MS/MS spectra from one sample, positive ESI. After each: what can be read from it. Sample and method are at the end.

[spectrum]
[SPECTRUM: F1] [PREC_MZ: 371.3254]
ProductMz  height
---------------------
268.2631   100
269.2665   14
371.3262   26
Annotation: Tentative composition C21H43N2O3+. Retention 5.2 min.
Peak assignments: 371.3262 C21H43N2O3+ precursor; 268.2631 C17H34NO+

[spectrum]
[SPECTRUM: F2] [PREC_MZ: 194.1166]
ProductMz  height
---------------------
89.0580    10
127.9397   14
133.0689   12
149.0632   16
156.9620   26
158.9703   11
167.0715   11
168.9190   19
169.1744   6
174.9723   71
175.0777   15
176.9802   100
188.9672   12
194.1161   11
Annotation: Tentative composition C11H16NO2+. A better scan would help confirm this. Much of the strong signal is not assigned to this ion. Retention 5.2 min.

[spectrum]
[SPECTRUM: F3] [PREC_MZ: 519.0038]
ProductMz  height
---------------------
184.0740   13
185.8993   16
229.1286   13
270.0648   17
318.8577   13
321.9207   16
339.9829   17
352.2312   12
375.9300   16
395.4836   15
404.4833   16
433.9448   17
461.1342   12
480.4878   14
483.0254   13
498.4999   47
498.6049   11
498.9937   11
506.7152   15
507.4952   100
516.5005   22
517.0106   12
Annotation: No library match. Formula: undetermined. Precursor loses HF to 498.9937, HCl to 483.0254. Retention 5.7 min.

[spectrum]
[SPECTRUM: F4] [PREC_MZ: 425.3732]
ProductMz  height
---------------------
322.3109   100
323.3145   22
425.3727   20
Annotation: Tentatively CCCCCCCCC=CCCCCCCCC(=O)NCCC[N+](C)(C)CC(=O)[O-] or a related isomer (C25H48N2O3, [M+H]+). Retention 6.0 min.
Possible structures for C25H48N2O3 [M+H]+ (probability): 67% CCCCCCCCC=CCCCCCCCC(=O)NCCC[N+](C)(C)CC(=O)[O-]; 33% something else
Peak assignments: 425.3727 C25H49N2O3+ precursor; 322.3109 C21H40NO+

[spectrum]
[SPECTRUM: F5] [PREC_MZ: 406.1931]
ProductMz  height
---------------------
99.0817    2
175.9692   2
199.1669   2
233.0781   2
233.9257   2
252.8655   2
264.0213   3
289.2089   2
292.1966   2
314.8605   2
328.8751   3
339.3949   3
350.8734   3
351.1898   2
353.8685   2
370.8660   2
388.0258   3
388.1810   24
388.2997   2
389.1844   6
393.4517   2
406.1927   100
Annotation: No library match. Formula: undetermined. Precursor loses H2O to 388.1810. Retention 5.6 min.

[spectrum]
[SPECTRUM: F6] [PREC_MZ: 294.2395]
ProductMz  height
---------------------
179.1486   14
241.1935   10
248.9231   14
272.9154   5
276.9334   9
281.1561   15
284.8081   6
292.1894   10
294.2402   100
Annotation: Tentative composition C18H32NO2+. A better scan would help confirm this. Retention 6.1 min.

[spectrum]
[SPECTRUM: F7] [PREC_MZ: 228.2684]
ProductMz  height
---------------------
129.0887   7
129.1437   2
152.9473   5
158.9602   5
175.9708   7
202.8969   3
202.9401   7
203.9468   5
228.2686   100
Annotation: Tentative composition C15H34N+. Retention 5.1 min.

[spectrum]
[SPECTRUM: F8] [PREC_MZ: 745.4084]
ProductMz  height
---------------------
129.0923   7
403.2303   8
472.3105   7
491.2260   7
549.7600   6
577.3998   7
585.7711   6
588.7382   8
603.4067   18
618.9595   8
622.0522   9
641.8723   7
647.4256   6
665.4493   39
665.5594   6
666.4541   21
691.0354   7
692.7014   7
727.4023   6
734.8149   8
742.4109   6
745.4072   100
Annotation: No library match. Formula: undetermined. Precursor loses H2O to 727.4023, H3PO4 to 647.4256. Retention 5.4 min.

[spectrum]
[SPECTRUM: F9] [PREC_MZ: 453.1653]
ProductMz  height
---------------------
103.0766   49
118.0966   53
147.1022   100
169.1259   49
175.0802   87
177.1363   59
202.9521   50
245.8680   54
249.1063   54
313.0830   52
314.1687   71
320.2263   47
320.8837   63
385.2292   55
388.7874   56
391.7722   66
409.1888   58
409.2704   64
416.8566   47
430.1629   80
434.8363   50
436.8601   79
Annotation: Tentative composition C24H30KO6+. Another ion of the same compound would help confirm this. Much of the strong signal is not assigned to this ion. Retention 5.2 min.

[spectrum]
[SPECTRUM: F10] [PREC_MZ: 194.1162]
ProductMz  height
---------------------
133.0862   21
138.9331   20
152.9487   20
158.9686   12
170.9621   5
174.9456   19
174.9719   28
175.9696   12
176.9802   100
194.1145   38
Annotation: Tentative composition C11H16NO2+. A better scan would help confirm this. Much of the strong signal is not assigned to this ion. Retention 5.7 min.

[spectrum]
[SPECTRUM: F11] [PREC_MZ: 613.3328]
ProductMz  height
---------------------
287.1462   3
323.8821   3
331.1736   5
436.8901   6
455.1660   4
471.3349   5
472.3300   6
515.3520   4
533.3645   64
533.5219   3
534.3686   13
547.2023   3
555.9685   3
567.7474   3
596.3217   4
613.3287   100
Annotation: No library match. Formula candidates: C35H50O7P+, score 0.14. Precursor loses HPO3 to 533.3645. Retention 5.3 min.

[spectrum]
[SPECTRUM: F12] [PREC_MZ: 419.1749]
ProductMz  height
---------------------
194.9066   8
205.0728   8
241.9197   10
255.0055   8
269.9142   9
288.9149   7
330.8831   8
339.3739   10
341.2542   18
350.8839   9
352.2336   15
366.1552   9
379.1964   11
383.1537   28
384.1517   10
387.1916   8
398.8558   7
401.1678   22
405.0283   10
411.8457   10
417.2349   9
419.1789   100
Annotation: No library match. Formula: undetermined. Precursor loses H2O to 401.1678, 2 H2O to 383.1537. Retention 6.2 min.

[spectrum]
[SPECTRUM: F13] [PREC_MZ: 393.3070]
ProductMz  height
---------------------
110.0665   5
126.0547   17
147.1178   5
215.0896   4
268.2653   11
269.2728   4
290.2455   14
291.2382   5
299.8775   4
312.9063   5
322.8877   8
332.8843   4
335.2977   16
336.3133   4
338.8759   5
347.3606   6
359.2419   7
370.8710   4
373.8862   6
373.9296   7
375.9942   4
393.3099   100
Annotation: Tentative composition C21H42N2NaO3+. A better scan would help confirm this. Retention 5.2 min.

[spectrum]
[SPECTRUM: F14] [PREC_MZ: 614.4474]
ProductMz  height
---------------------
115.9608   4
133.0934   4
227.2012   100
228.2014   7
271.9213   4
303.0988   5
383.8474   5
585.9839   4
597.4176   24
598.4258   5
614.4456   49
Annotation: Tentative composition C30H64NO11+. Retention 6.3 min.
Possible structures for C30H60O11 [M+NH4]+ (probability): 38% CCCCCCCCCCCC(=O)OCCOCCOCCOCCOCCOCCOCCOCCOCCO; 62% something else
Peak assignments: 614.4456 C30H64NO11+ precursor; 597.4176 C30H61O11+ (loss of NH3); 227.2012 C14H27O2+

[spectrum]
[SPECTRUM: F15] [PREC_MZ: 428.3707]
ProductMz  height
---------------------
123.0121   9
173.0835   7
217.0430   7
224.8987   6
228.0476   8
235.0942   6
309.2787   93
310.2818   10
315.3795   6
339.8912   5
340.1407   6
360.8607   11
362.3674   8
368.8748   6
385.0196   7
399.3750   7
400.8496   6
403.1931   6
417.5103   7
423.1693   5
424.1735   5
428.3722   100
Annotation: The ion is C25H50NO4+. A better scan would help confirm this. Retention 6.2 min.
Peak assignments: 428.3722 C25H50NO4+ precursor; 309.2787 C20H37O2+

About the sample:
Organism or sample type: Homo sapiens
Mass spectrometer: maXis
Study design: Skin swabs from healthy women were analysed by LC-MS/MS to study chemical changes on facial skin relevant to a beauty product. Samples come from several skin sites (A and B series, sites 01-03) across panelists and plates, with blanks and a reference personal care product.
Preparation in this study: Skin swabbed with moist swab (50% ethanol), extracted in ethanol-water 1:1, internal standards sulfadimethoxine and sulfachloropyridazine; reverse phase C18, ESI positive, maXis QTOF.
Material: facial skin swab
Extract: ethanol-water 1:1
Method: C18 reverse phase, ESI positive, maXis
Clinical group: healthy
Data set: Shiseido skin samples
